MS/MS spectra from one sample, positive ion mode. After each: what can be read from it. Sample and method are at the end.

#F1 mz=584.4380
57.034	100	C3H5O+
58.037	5
59.050	36	C3H7O+
81.070	6	C6H9+
99.080	14	C6H11O+
101.096	4	C6H13O+
115.075	18	C6H11O2+
157.122	28	C9H17O2+
158.126	4
299.140	10
Call: C29H62NO10+; most likely C29H58O10 as [M+NH4]+. No structure assigned. Class: Organooxygen compounds. It comes off at 4.9 min.
Chance of each structure for C29H58O10 [M+NH4]+: C=COC(C)COC(C)COC(C)COC(C)COC(C)COC(C)COC(C)COC(C)COC(C)CO: 14%; C=COCC(C)OCC(C)OCC(C)OCC(C)OCC(C)OCC(C)OCC(C)OCC(C)OCC(C)O (in silico): 3%; something else: 83%

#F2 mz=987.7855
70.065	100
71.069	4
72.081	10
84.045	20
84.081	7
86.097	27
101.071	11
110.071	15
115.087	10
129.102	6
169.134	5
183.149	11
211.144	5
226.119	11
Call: Low-mass fragments fit 129.102 C6H13N2O+, 115.087 C5H11N2O+, 110.071 C5H8N3+, 101.071 C4H9N2O+, 86.097 C5H12N+, 84.081 C5H10N+, 84.045 C4H6NO+, 72.081 C4H10N+, 70.065 C4H8N+. Often a marker: 86.097 (leucine or isoleucine immonium), 84.045 (glutamate or glutamine fragment), 70.065 (proline immonium); isomers are possible. No formula scored well. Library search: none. It comes off at 4.1 min.

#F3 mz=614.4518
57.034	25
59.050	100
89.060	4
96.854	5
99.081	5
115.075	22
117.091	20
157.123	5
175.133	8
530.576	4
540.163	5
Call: Low-mass fragments fit 117.091 C6H13O2+, 115.075 C6H11O2+, 99.081 C6H11O+, 59.050 C3H7O+, 57.034 C3H5O+. Tentative formulas, best first: C36H60N3O5+ 0.08. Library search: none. It comes off at 4.4 min.

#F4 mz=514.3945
59.050	18	C3H7O+
73.065	100	C4H9O+
131.107	27	C7H15O2+
Call: C25H56NO9+; most likely C25H52O9 as [M+NH4]+. No structure assigned. Class: Organooxygen compounds. This scan alone may not settle the call. It comes off at 4.4 min.
Chance of each structure for C25H52O9 [M+NH4]+: COC(C)COC(C)COC(C)COC(C)COC(C)COC(C)COC(C)COC(C)CO: 14%; COCC(C)OCC(C)OCC(C)OCC(C)OCC(C)OCC(C)OCC(C)OCC(C)O: 7%; something else: 79%

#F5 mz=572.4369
57.034	7	C3H5O+
59.050	47	C3H7O+
73.065	100	C4H9O+
89.060	5	C4H9O2+
117.091	6	C6H13O2+
131.107	23	C7H15O2+
Call: Tentative composition C28H62NO10+. It comes off at 4.7 min.

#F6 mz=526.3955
57.034	100	C3H5O+
59.050	39	C3H7O+
97.065	4	C6H9O+
99.080	20	C6H11O+
101.096	4	C6H13O+
103.075	6	C5H11O2+
115.075	20	C6H11O2+
117.091	10	C6H13O2+
157.122	43	C9H17O2+
Call: C26H56NO9+; most likely C26H52O9 as [M+NH4]+. No structure assigned. Class: Organooxygen compounds. It comes off at 4.6 min.

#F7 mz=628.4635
57.034	100	C3H5O+
59.050	35	C3H7O+
81.070	7	C6H9+
89.060	5	C4H9O2+
97.065	5	C6H9O+
99.081	12	C6H11O+
115.076	19	C6H11O2+
117.091	4	C6H13O2+
157.123	35	C9H17O2+
Call: C31H66NO11+; most likely C31H62O11 as [M+NH4]+. No structure assigned. It comes off at 4.8 min.

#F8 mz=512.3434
59.050	79	C3H7O+
89.060	6	C4H9O2+
103.075	13	C5H11O2+
115.076	6	C6H11O2+
131.070	100	C6H11O3+
132.074	5
189.112	4	C9H17O4+
Call: Tentative composition C24H50NO10+. It comes off at 4.0 min.

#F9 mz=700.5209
57.034	100	C3H5O+
59.050	45	C3H7O+
81.070	11	C6H9+
87.044	5	C4H7O2+
89.060	4	C4H9O2+
99.081	20	C6H11O+
115.076	21	C6H11O2+
117.091	8	C6H13O2+
157.123	39	C9H17O2+
184.073	13	C9H12O4+•
196.840	4
302.319	4
332.157	4
516.187	5
590.805	5
652.139	4
Call: C35H74NO12+; most likely C35H70O12 as [M+NH4]+. No structure assigned. It comes off at 5.4 min.

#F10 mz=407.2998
57.034	100	C3H5O+
59.050	23	C3H7O+
90.977	16
99.080	15	C6H11O+
115.075	12	C6H11O2+
117.091	4	C6H13O2+
157.123	22	C9H17O2+
365.123	4
Call: [M+H]+ of C21H42O7; best candidate, uncertain: C=CCOCC(C)OCC(C)OCC(C)OCC(C)OCC(C)OCC(C)O. Class: Organooxygen compounds. It comes off at 4.3 min.
Chance of each structure for C21H42O7 [M+H]+: C=CCOCC(C)OCC(C)OCC(C)OCC(C)OCC(C)OCC(C)O: 52%; something else: 48%

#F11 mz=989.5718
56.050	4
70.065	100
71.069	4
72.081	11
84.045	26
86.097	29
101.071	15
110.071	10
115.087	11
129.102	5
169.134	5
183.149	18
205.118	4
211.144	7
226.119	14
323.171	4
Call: Low-mass fragments fit 115.087 C5H11N2O+, 110.071 C5H8N3+, 101.071 C4H9N2O+, 86.097 C5H12N+, 84.045 C4H6NO+, 72.081 C4H10N+, 70.065 C4H8N+. Often a marker: 86.097 (leucine or isoleucine immonium), 84.045 (glutamate or glutamine fragment), 70.065 (proline immonium); isomers are possible. No formula scored well. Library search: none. It comes off at 4.6 min.

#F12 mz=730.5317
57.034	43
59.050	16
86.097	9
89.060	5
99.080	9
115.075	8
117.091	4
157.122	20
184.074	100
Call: Low-mass fragments fit 157.122 C9H17O2+, 115.075 C6H11O2+, 99.080 C6H11O+, 86.097 C5H12N+. No formula scored well. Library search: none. It comes off at 5.0 min.

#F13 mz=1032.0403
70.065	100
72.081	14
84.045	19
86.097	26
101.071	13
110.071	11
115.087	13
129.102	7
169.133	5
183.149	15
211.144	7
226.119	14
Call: Low-mass fragments fit 169.133 C9H17N2O+, 129.102 C6H13N2O+, 115.087 C5H11N2O+, 110.071 C5H8N3+, 101.071 C4H9N2O+, 86.097 C5H12N+, 84.045 C4H6NO+, 72.081 C4H10N+, 70.065 C4H8N+. Often a marker: 86.097 (leucine or isoleucine immonium), 84.045 (glutamate or glutamine fragment), 70.065 (proline immonium); isomers are possible. No formula scored well. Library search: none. It comes off at 4.1 min.

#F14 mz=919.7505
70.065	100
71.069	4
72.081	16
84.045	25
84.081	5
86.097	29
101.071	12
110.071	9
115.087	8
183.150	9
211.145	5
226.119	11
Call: Low-mass fragments fit 115.087 C5H11N2O+, 110.071 C5H8N3+, 101.071 C4H9N2O+, 86.097 C5H12N+, 84.045 C4H6NO+, 72.081 C4H10N+, 70.065 C4H8N+. Often a marker: 86.097 (leucine or isoleucine immonium), 84.045 (glutamate or glutamine fragment), 70.065 (proline immonium); isomers are possible. No formula scored well. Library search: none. It comes off at 4.3 min.

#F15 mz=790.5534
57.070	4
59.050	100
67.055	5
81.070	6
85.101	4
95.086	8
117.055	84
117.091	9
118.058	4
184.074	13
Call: Low-mass fragments fit 117.091 C6H13O2+, 117.055 C5H9O3+, 95.086 C7H11+, 81.070 C6H9+, 67.055 C5H7+, 59.050 C3H7O+. No formula scored well. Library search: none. It comes off at 4.8 min.

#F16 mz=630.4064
59.050	90	C3H7O+
89.060	5	C4H9O2+
103.075	18	C5H11O2+
117.055	6	C5H9O3+
117.091	6	C6H13O2+
131.070	100	C6H11O3+
132.074	5
Call: C29H60NO13+; most likely C29H56O13 as [M+NH4]+. No structure assigned. It comes off at 4.2 min.

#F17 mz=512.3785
57.034	100	C3H5O+
58.037	6
59.050	44	C3H7O+
73.065	15	C4H9O+
89.060	9	C4H9O2+
99.003	4
99.081	19	C6H11O+
101.096	11	C6H13O+
108.932	5
115.075	20	C6H11O2+
157.123	39	C9H17O2+
157.207	5
158.126	5
280.969	6
312.846	5
462.321	6
Call: C25H54NO9+; most likely C25H50O9 as [M+NH4]+. No structure assigned. Class: Organooxygen compounds. It comes off at 4.3 min.

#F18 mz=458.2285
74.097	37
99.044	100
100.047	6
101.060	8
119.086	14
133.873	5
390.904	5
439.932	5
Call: Tentative formulas, best first: C24H32N3O6+ 0.63. If right, neutral C24H31N3O6, [M+H]+. If C24H32N3O6+: peaks explained: 119.086 C9H11+, 101.060 C5H9O2+, 99.044 C5H7O2+, 74.097 C4H12N+. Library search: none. It comes off at 5.2 min.

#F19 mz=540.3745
57.034	100	C3H5O+
59.050	36	C3H7O+
61.003	4
66.981	5
81.070	7	C6H9+
89.060	13	C4H9O2+
99.080	13	C6H11O+
115.075	16	C6H11O2+
117.055	12	C5H9O3+
117.091	10	C6H13O2+
133.086	6	C6H13O3+
143.007	6
157.122	39	C9H17O2+
175.133	6	C9H19O3+
206.818	5
323.803	5
353.340	6
364.699	6
Call: Tentative composition C26H54NO10+. This spectrum alone may not be enough to confirm it. It comes off at 4.7 min.

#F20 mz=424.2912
57.034	100	C3H5O+
59.050	23	C3H7O+
81.070	4	C6H9+
90.977	26
93.038	4
99.081	16	C6H11O+
101.097	6	C6H13O+
115.075	10	C6H11O2+
116.848	4
117.055	11	C5H9O3+
120.843	5
157.123	36	C9H17O2+
158.126	6
169.903	4
172.886	4
173.224	4
176.040	4
190.892	5
205.254	4
220.935	17
288.922	10
347.366	5
Call: Tentative composition C20H42NO8+. It comes off at 4.2 min.

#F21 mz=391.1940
149.023	26
166.078	8
201.047	100	C13H10Cl+ (piece *C(c1ccccc1)c1ccc(Cl)cc1)
202.050	13
203.044	16
Call: Likely Meclizine, Cc1cccc(CN2CCN(C(c3ccccc3)c3ccc(Cl)cc3)CC2)c1 (C25H27ClN2, [M+H]+). Class: Benzene and substituted derivatives. It comes off at 4.3 min.
Chance of each structure for C25H27ClN2 [M+H]+: Meclizine, Cc1cccc(CN2CCN(C(c3ccccc3)c3ccc(Cl)cc3)CC2)c1: 89%; Cc1ccccc1CN1CCN(C(c2ccccc2)c2ccc(Cl)cc2)CC1: 3%; something else: 8%

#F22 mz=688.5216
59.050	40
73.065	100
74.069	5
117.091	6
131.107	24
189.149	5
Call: Low-mass fragments fit 131.107 C7H15O2+, 117.091 C6H13O2+, 73.065 C4H9O+, 59.050 C3H7O+. No formula scored well. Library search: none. It comes off at 5.2 min.

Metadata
Source: Homo sapiens
MS platform: Q Exactive
Material: human milk
Keywords: Human milk, Breastmilk
Accession: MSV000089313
